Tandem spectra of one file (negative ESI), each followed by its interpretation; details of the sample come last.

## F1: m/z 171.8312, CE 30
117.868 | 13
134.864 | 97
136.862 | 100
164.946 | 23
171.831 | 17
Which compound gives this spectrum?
Likely inorganic or metal-containing ion. Confidence 0.65. The spectrum may be mixed. Eluted at 622 s.

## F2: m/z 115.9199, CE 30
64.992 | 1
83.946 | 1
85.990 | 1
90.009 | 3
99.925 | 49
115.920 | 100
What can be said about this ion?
Likely inorganic or metal-containing ion. Confidence 0.65. Eluted at 622 s.

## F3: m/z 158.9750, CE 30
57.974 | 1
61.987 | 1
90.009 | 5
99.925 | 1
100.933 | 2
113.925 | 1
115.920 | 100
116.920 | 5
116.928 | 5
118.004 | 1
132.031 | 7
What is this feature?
Likely inorganic or metal-containing ion. Confidence 0.80. Eluted at 622 s.

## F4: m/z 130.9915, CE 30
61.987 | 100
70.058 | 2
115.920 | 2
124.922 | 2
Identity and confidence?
Likely inorganic or metal-containing ion. Confidence 0.65. Eluted at 623 s.

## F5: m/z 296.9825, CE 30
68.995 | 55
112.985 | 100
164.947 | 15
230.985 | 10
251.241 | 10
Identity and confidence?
Tentative composition C5H4F6NaO6-. This ion alone may not settle the call. Confidence 0.90. Eluted at 623 s.

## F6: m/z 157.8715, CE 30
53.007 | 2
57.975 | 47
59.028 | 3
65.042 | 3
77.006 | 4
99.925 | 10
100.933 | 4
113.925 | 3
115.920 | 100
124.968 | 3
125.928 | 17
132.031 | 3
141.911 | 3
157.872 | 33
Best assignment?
Likely inorganic or metal-containing ion. Confidence 0.80. The spectrum may be mixed. Eluted at 623 s.

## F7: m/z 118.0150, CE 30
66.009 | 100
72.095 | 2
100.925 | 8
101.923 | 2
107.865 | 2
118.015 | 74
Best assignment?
Tentative composition C3H4NO4-. This scan alone may not settle the call. Eluted at 624 s.

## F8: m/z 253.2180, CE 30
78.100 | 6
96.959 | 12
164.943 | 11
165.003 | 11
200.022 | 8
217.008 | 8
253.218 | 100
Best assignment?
Tentative composition C16H29O2-. Eluted at 624 s.

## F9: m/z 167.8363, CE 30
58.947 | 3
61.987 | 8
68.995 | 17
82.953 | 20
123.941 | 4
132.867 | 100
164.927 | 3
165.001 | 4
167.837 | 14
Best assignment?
Likely inorganic or metal-containing ion. Confidence 0.80. Eluted at 624 s.

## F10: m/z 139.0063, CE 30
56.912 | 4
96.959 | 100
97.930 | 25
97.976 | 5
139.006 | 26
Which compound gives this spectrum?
Likely inorganic or metal-containing ion. Confidence 0.65. Eluted at 624 s.

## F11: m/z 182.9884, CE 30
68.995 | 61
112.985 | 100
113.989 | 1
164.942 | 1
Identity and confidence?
Tentative composition C3HF6O2-. Confidence 0.86. Eluted at 625 s.
Annotated peaks: 68.995: CF3- | 112.985: C2F3O2-

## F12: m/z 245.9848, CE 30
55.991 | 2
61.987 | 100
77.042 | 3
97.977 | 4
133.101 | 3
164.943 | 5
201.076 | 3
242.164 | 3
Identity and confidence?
Likely inorganic or metal-containing ion. Confidence 0.65. Eluted at 625 s.

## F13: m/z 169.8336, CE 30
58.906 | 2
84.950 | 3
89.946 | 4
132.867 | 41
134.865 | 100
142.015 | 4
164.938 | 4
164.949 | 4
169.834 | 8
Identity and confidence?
Likely inorganic or metal-containing ion. Confidence 0.80. Eluted at 625 s.

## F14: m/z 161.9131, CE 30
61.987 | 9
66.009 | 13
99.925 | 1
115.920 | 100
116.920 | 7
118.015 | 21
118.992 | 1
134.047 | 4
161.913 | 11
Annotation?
Likely inorganic or metal-containing ion. Confidence 0.80. Eluted at 627 s.

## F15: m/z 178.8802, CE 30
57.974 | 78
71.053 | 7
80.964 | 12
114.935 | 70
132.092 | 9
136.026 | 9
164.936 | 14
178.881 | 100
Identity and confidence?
Likely inorganic or metal-containing ion. Confidence 0.80. Eluted at 627 s.

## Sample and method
Species: Homo sapiens
MS platform: Thermo Q Exactive Orbitrap
Time: 24 h
Material: cultured cells
Method: negative mode, reversed phase
Strain: T24 bladder cancer cell line
Treatment: normoxia (control)
Sample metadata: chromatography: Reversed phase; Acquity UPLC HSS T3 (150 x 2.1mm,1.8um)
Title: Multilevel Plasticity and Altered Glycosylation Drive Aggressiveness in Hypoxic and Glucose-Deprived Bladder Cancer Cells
